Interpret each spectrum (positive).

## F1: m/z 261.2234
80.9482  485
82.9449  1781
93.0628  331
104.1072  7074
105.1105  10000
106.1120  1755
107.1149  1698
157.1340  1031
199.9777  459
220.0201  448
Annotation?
No confident match or formula.

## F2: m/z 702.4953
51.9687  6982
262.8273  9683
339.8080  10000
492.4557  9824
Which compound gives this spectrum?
Ion formula probably C41H68NO8+. Much of the strong signal is not assigned to this ion.

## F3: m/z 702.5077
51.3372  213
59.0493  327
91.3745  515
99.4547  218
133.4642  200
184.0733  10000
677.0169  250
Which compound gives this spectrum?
Ion C38H73NO8P+, likely [M+H]+ of C38H72NO8P; structure open. Class: Glycerophospholipids.
Fragment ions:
184.0733 C5H15NO4P+

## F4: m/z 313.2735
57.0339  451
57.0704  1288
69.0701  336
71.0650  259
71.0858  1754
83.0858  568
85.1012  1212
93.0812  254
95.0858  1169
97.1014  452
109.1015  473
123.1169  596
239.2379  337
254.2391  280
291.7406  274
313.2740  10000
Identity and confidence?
Probably MG 16:0, C19H38O4, as [M+H-H2O]+.
Fragment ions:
313.2740 C19H37O3+ precursor
239.2379 C16H31O+
123.1169 C9H15+
109.1015 C8H13+
97.1014 C7H13+
95.0858 C7H11+
85.1012 C6H13+
83.0858 C6H11+
71.0858 C5H11+
69.0701 C5H9+
57.0704 C4H9+
57.0339 C3H5O+

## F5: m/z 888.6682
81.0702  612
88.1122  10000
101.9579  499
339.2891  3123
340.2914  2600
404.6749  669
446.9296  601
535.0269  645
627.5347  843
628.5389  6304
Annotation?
Low-mass fragments fit 88.1122 C5H14N+, 81.0702 C6H9+.

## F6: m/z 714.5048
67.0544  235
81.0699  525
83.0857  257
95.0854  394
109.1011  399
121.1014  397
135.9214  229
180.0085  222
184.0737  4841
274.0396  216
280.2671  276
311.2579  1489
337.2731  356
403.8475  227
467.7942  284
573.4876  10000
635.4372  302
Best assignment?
Ion formula probably C39H73NO8P+. This scan alone may not settle the call.
Fragment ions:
573.4876 C37H65O4+
311.2579 C19H35O3+
184.0737 C5H15NO4P+
81.0699 C6H9+

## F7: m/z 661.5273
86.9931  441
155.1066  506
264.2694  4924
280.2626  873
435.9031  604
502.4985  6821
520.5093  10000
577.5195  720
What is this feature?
Probably PE-Cer 34:1;O2, C36H73N2O6P, as [M+H]+.
Fragment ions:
520.5093 C34H66NO2+
502.4985 C34H64NO+
264.2694 C18H34N+
155.1066 C9H15O2+

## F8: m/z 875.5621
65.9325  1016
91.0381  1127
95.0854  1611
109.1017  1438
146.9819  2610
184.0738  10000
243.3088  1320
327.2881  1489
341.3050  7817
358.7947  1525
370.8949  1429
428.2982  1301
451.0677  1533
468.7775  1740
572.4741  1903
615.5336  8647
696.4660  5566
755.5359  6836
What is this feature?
Low-mass fragments fit 109.1017 C8H13+, 95.0854 C7H11+.

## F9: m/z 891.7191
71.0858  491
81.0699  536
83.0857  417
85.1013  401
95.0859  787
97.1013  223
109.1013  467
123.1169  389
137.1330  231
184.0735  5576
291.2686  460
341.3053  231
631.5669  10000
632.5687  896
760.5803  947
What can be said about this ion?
Low-mass fragments fit 95.0859 C7H11+, 81.0699 C6H9+.

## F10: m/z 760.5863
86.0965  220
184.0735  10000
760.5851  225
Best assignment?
Ion C42H83NO8P+, likely [M+H]+ of C42H82NO8P; structure open. Class: Glycerophospholipids.
Fragment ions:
760.5851 C42H83NO8P+ precursor
184.0735 C5H15NO4P+

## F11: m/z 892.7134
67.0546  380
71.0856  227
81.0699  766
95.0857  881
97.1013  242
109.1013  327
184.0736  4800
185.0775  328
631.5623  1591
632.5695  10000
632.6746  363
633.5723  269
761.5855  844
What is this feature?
Low-mass fragments fit 95.0857 C7H11+, 81.0699 C6H9+.

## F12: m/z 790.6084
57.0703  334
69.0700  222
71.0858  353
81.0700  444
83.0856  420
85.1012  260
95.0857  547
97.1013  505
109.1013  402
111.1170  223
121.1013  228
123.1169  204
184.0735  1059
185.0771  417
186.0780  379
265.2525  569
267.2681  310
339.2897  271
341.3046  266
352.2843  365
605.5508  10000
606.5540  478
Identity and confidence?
Low-mass fragments fit 97.1013 C7H13+, 95.0857 C7H11+.

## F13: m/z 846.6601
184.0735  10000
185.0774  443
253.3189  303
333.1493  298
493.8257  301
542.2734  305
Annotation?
Ion C47H93NO9P+, likely [M+H]+ of C47H92NO9P; structure open.
Fragment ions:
184.0735 C5H15NO4P+

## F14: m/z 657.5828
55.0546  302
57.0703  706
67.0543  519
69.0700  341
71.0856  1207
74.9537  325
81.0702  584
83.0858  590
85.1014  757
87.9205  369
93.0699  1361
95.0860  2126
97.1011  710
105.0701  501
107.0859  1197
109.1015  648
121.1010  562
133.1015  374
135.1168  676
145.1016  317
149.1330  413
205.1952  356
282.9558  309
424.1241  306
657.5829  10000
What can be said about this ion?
Ion formula probably C43H77O4+.
Fragment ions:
657.5829 C43H77O4+ precursor
205.1952 C15H25+
149.1330 C11H17+
145.1016 C11H13+
135.1168 C10H15+
133.1015 C10H13+
121.1010 C9H13+
109.1015 C8H13+
107.0859 C8H11+
105.0701 C8H9+
97.1011 C7H13+
95.0860 C7H11+
93.0699 C7H9+
85.1014 C6H13+
83.0858 C6H11+
81.0702 C6H9+
71.0856 C5H11+
69.0700 C5H9+
67.0543 C5H7+
57.0703 C4H9+
55.0546 C4H7+

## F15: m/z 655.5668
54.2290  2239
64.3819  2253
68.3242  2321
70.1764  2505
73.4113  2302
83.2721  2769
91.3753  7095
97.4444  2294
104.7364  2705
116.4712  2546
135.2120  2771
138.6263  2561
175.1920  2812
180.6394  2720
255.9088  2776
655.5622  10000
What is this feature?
Ion formula probably C41H76NaO4+. This ion alone may not settle the call. Much of the strong signal is not assigned to this ion.

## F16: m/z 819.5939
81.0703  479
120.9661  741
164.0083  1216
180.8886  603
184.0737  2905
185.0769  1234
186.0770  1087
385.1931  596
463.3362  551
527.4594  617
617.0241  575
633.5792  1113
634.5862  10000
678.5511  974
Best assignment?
The ion is C44H85NO10P+. The selected precursor is its M+1 isotope peak.

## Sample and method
Species: Homo sapiens
Acquired on: Thermo Q Exactive Orbitrap
Sample: material: LNCaP AI cells; method: positive polarity, reversed-phase C18; strain: LNCaP AI; extract: butanol-methanol (1:1); chromatography: Reversed phase; Acquity CSH C18 (100 x 2.1mm, 1.7um)
Data set: THEM6-mediated lipid remodelling sustains stress resistance in cancer
